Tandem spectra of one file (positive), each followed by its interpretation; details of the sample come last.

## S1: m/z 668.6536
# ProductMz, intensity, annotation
668.6528, 100, precursor
650.6421, 51, C42H84NO3+ (loss of H2O)
632.6353, 6, C42H82NO2+ (loss of 2 H2O)
563.5052, 6, 
282.2795, 4, C18H36NO+
369.3001, 4, 
300.2898, 4, C18H38NO2+
395.3145, 3, 
264.2675, 3, C18H34N+
368.3908, 2, C24H50NO+
318.2994, 2, 
409.3314, 2, 
383.3113, 2, 
549.4905, 1, 
397.3319, 1, 
633.5786, 1, 
577.5240, 1, 
265.2488, 1, 
614.6126, 1, 
Call: Tentatively the lipid Cer 42:0;O3 (C42H85NO4, [M+H]+). (p = 0.64). Retention 8.7 min.

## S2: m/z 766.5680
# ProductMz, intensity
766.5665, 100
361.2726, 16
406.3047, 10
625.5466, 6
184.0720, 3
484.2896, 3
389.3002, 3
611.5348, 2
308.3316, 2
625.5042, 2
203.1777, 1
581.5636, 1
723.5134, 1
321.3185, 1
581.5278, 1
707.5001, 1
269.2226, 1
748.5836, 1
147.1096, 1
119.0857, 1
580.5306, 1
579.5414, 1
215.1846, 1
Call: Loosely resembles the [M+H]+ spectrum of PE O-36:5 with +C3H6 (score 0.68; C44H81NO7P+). Mass differences fit C2H8NO4P to 625.5466. Retention 7.4 min.

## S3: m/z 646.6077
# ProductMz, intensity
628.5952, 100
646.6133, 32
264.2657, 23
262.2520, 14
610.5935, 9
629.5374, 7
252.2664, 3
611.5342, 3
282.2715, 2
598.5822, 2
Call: Formula candidates: C40H81NNaO3+ (58% of fragment height). Mass differences fit H2O to 628.5952. Retention 8.2 min.

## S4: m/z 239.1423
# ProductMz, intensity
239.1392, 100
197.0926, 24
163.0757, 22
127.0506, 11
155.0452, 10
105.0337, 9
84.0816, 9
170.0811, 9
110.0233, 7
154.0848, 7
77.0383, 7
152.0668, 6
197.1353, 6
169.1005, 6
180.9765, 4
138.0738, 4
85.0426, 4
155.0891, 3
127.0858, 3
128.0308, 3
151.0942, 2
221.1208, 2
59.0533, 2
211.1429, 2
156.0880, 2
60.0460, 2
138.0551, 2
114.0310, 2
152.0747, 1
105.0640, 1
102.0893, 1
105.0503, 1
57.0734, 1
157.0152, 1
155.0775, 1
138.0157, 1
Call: Low-mass fragments fit 169.1005 C13H13+, 77.0383 C6H5+. Retention 7.8 min.

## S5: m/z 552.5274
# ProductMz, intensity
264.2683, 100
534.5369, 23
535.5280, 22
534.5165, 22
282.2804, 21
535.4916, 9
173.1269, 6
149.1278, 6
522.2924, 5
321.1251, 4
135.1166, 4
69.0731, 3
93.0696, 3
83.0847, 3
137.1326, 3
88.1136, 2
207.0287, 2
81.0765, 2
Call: Mass differences fit H2O to 534.5165. Low-mass fragments fit 149.1278 C6H17N2O2+. Retention 7.9 min.

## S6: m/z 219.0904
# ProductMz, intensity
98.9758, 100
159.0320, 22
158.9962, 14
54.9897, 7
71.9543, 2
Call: Likely metal adduct ion. (p = 0.71). Retention 8.3 min.

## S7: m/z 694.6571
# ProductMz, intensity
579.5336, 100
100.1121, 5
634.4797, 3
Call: Formula candidates: C46H84N3O+ (67% of fragment height). Low-mass fragments fit 100.1121 C6H14N+. Retention 8.0 min.

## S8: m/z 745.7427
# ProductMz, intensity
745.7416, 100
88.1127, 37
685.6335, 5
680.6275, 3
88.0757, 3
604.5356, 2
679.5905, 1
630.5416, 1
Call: Low-mass fragments fit 88.1127 C5H14N+, 88.0757 C4H10NO+. Retention 9.3 min.

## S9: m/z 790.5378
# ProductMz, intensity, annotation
184.0728, 100, C5H15NO4P+
649.5172, 70, C43H69O4+ (loss of C2H8NO4P)
605.5446, 36, 
550.3250, 5, C30H49NO6P+
480.3442, 3, 
788.0563, 3, 
Call: Ion formula probably C45H77NO8P+. Class: Glycerophospholipids. (p = 0.89). Retention 6.3 min.

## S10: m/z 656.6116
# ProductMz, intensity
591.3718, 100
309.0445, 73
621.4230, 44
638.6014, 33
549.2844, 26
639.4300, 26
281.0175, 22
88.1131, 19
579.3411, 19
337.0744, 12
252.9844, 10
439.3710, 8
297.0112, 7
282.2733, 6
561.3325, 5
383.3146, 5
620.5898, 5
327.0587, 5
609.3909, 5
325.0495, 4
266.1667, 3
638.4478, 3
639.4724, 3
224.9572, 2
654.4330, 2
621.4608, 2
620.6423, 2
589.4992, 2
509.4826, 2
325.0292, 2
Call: Ion formula probably C40H82NO5+. Retention 8.0 min.

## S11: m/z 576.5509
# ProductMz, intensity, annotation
576.5552, 100, precursor
195.1222, 18, C8H19O5+
559.3878, 3, 
377.3239, 3, C21H45O5+ (loss of C13H29N)
89.0610, 2, 
277.2183, 2, 
133.0915, 2, 
363.3073, 2, 
559.3664, 2, 
133.0820, 1, 
391.3373, 1, 
177.1121, 1, 
531.4907, 1, 
102.1305, 1, 
559.4302, 1, 
531.4296, 1, 
89.0765, 1, 
Call: Ion formula probably C34H74NO5+. A better scan would help confirm this. (p = 0.72). Retention 7.5 min.
Chance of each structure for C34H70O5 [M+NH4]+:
- CCCCCCCCCCCCCCCCCCCCCCCCCCOCCOCCOCCOCCO (in silico) (0.10)
- CCCCCCCCCCCCCOCCOCCOCCOCCOCCCCCCCCCCCCC (0.04)
- something else (0.86)

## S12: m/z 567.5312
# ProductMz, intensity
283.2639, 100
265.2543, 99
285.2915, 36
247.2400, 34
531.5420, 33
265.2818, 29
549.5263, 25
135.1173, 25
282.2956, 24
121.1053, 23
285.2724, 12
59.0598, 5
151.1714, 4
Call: Ion formula probably C36H71O4+. Retention 7.8 min.

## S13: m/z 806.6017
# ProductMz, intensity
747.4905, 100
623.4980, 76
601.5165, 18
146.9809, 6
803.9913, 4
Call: Ion formula probably C45H86NNaO7P+. This ion alone may not settle the call. Retention 6.3 min.

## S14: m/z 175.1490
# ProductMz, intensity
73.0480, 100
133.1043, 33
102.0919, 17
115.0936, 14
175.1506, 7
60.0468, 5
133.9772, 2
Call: Ion formula probably C13H19+. Possibly formed in the source. Some main peaks are unassigned, so the spectrum may be mixed. Retention 8.5 min.

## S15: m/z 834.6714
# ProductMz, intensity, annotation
834.6758, 100, precursor
361.2739, 9, C23H37O3+
693.6043, 6, 
632.6397, 5, 
778.5715, 4, 
474.3773, 4, C26H52NO6+
817.6426, 3, 
693.6283, 3, 
388.0860, 3, 
742.0881, 2, 
805.6440, 1, 
723.8215, 1, 
363.2916, 1, 
Call: Ion formula probably C48H93NNaO8+. This ion alone may not settle the call. (p = 0.52). Retention 8.2 min.

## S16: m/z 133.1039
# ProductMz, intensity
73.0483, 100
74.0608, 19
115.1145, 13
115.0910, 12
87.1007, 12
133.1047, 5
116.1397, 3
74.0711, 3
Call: Ion formula probably C7H17S+. Some main peaks are unassigned, so the spectrum may be mixed. Retention 8.1 min.

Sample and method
Organism listed for the study: Homo sapiens
Project: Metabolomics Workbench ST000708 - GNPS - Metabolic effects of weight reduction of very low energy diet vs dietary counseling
